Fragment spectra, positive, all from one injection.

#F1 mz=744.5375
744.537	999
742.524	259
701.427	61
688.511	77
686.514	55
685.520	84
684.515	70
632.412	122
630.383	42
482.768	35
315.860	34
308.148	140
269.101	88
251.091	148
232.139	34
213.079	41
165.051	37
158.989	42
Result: Mass differences fit C2H4O2 to 684.515. tR 673 s.

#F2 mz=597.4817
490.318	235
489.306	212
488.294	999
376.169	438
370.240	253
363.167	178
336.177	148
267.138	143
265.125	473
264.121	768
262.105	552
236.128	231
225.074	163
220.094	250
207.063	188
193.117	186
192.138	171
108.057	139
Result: Ion formula probably C34H65N2O6+. Another ion of the same compound would help confirm this. Much of the strong signal is not assigned to this ion. tR 623 s.

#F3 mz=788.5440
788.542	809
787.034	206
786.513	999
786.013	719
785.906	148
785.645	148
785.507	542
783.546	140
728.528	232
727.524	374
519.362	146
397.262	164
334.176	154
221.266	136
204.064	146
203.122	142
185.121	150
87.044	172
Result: Low-mass fragments fit 87.044 C4H7O2+. tR 629 s.

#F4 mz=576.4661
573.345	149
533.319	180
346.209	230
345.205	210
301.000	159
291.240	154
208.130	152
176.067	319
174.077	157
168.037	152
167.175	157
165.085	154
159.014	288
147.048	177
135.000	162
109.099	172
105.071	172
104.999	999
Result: No annotation. tR 658 s.

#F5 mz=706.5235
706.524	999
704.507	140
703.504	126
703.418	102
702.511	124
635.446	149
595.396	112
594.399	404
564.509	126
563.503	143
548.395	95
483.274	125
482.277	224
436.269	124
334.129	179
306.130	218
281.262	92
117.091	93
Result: Formula candidates: C41H72NO8+ 0.18. tR 654 s.

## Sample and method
Organism listed for the study: Homo sapiens
Acquired on: maXis
Preparation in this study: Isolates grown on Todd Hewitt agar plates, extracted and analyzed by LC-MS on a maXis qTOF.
Medium: Todd Hewitt agar
Material: clinical isolate from cystic fibrosis patient
Dataset: CF Strains Todd Hewitt Agar
MassIVE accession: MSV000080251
